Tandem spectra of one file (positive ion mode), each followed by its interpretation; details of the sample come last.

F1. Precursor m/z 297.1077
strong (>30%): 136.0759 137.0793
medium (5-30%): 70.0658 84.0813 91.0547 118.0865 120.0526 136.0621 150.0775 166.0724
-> Ion C13H17N2O6+, likely [M+H]+ of C13H16N2O6; structure open. It comes off at 109 s.

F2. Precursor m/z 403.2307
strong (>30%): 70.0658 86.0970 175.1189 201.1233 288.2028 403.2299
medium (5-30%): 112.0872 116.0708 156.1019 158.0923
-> Tentatively aspartylleucylarginine, CC(C)CC(NC(=O)C(N)CC(=O)O)C(=O)NC(CCCN=C(N)N)C(=O)O or a related isomer (C16H30N6O6, [M+H]+). Likely class: Polypeptides. Estimated probability 0.52. It comes off at 108 s.
Peak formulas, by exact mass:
- 70.0658: C4H8N+
- 86.0970: C5H12N+
- 112.0872: C5H10N3+
- 116.0708: C5H10NO2+
- 156.1019: C8H14NO2+
- 158.0923: C6H12N3O2+
- 175.1189: C6H15N4O2+
- 201.1233: C9H17N2O3+
- 288.2028: C12H26N5O3+
- 403.2299: precursor
Candidates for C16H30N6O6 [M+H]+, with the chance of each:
- aspartylleucylarginine, CC(C)CC(NC(=O)C(N)CC(=O)O)C(=O)NC(CCCN=C(N)N)C(=O)O (29%)
- Asp-Ile-Arg, CCC(C)C(NC(=O)C(N)CC(=O)O)C(=O)NC(CCCN=C(N)N)C(=O)O (10%)
- something else (61%)

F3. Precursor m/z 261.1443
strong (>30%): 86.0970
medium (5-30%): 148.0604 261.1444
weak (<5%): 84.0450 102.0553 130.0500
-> [M+H]+ of C11H20N2O5; probably Leu-Glu, CC(C)CC(N)C(=O)NC(CCC(=O)O)C(=O)O or a near isomer. Likely class: Carboxylic acids and derivatives. Estimated probability 0.74. It comes off at 115 s.
Peak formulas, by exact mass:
- 86.0970: C5H12N+
- 130.0500: C5H8NO3+
- 148.0604: C5H10NO4+
- 261.1444: precursor
Candidates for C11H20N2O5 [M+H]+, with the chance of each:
- Leu-Glu, CC(C)CC(N)C(=O)NC(CCC(=O)O)C(=O)O (74%)
- something else (26%)

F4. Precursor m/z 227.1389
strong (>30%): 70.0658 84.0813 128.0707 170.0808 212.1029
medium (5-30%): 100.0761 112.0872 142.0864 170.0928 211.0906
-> Ion C11H19N2O3+, likely [M+H]+ of C11H18N2O3; structure open. Likely class: Carboxylic acids and derivatives. Estimated probability 0.76. It comes off at 119 s.
Peak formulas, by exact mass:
- 70.0658: C4H8N+
- 84.0813: C5H10N+
- 100.0761: C5H10NO+
- 128.0707: C6H10NO2+
- 142.0864: C7H12NO2+
- 170.0808: C8H12NO3+

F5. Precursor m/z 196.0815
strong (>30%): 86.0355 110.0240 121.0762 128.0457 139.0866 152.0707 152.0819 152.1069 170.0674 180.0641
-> Ion formula probably C6H14NO6+. Some main peaks are unassigned, so the spectrum may be mixed. It comes off at 102 s.

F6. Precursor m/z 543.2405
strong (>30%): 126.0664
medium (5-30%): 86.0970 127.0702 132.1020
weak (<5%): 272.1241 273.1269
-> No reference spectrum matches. Formula: undetermined. Small ions: 132.1020 C6H14NO2+, 126.0664 C5H8N3O+, 86.0970 C5H12N+. It comes off at 118 s.

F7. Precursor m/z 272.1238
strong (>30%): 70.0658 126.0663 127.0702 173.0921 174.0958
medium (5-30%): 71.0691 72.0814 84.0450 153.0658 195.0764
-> Ion formula probably C11H18N3O5+. This ion alone may not settle the call. Estimated probability 0.59. It comes off at 118 s.
Peak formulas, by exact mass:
- 70.0658: C4H8N+
- 72.0814: C4H10N+
- 84.0450: C4H6NO+
- 126.0663: C5H8N3O+
- 153.0658: C7H9N2O2+
- 173.0921: C7H13N2O3+
- 195.0764: C9H11N2O3+

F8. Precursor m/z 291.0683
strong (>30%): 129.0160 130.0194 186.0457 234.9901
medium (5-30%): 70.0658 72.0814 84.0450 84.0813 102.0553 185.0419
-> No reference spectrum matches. Formula: undetermined. Losses from the precursor: C6H10O5 to 129.0160. Small ions: 102.0553 C4H8NO2+, 84.0813 C5H10N+, 84.0450 C4H6NO+. It comes off at 114 s.

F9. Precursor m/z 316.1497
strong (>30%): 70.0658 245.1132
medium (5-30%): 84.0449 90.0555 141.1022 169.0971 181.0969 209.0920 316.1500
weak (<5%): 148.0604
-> Tentatively Ala-Pro-Glu, CC(N)C(=O)N1CCCC1C(=O)NC(CCC(=O)O)C(=O)O or a related isomer (C13H21N3O6, [M+H]+). Likely class: Polypeptides. Estimated probability 0.67. It comes off at 102 s.
Peak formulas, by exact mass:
- 70.0658: C4H8N+
- 84.0449: C4H6NO+
- 90.0555: C3H8NO2+
- 141.1022: C7H13N2O+
- 148.0604: C5H10NO4+
- 169.0971: C8H13N2O2+
- 181.0969: C9H13N2O2+
- 209.0920: C10H13N2O3+
- 245.1132: C10H17N2O5+
- 316.1500: precursor
Candidates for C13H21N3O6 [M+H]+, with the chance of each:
- Ala-Pro-Glu, CC(N)C(=O)N1CCCC1C(=O)NC(CCC(=O)O)C(=O)O (67%)
- something else (33%)

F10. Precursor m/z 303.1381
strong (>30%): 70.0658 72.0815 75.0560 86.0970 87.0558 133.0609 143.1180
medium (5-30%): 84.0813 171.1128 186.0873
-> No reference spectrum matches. Formula: undetermined. Small ions: 171.1128 C8H15N2O2+, 143.1180 C7H15N2O+, 87.0558 C3H7N2O+, 86.0970 C5H12N+, 84.0813 C5H10N+. It comes off at 110 s.

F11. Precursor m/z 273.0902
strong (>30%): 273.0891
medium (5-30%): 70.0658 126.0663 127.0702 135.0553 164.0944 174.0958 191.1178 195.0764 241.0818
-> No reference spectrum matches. Formula: undetermined. It comes off at 112 s.

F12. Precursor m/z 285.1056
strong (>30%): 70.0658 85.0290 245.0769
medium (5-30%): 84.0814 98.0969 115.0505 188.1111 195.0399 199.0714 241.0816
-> Ion formula probably C10H18N2NaO6+. This ion alone may not settle the call. Estimated probability 0.84. It comes off at 112 s.
Peak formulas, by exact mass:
- 70.0658: C4H8N+
- 84.0814: C5H10N+
- 85.0290: C4H5O2+
- 98.0969: C6H12N+
- 115.0505: C4H7N2O2+
- 199.0714: C8H11N2O4+

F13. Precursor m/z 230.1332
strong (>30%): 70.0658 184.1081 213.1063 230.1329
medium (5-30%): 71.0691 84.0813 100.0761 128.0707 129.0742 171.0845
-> Ion C9H17N4O3+, likely [M+H]+ of C9H16N4O3; structure open. Likely class: Carboxylic acids and derivatives. What was isolated is the M+1 isotope of that ion. Estimated probability 0.70. It comes off at 107 s.

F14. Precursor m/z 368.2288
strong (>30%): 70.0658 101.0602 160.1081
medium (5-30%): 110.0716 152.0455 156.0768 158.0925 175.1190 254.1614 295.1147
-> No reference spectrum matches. Formula: undetermined. Small ions: 160.1081 C6H14N3O2+, 158.0925 C6H12N3O2+, 156.0768 C6H10N3O2+, 152.0455 C6H6N3O2+, 110.0716 C5H8N3+, 101.0602 C5H9O2+. It comes off at 106 s.

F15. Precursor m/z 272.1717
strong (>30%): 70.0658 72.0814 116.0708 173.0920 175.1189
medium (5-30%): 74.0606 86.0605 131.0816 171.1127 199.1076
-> Ion formula probably C11H22N5O3+. The call may need more than this one scan. Estimated probability 0.76. It comes off at 105 s.
Peak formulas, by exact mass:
- 70.0658: C4H8N+
- 72.0814: C4H10N+
- 74.0606: C3H8NO+
- 86.0605: C4H8NO+
- 116.0708: C5H10NO2+
- 131.0816: C5H11N2O2+
- 171.1127: C8H15N2O2+
- 173.0920: C7H13N2O3+
- 175.1189: C6H15N4O2+
- 199.1076: C9H15N2O3+
Candidates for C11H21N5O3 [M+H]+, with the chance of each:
- NC(N)=NCCCC(N)C(=O)N1CCCC1C(=O)O (32%)
- something else (68%)

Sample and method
Organism: Streptomyces clavuligerus
MS platform: Q Exactive
Genotype: nocE overexpression
Extract: methanol
Project: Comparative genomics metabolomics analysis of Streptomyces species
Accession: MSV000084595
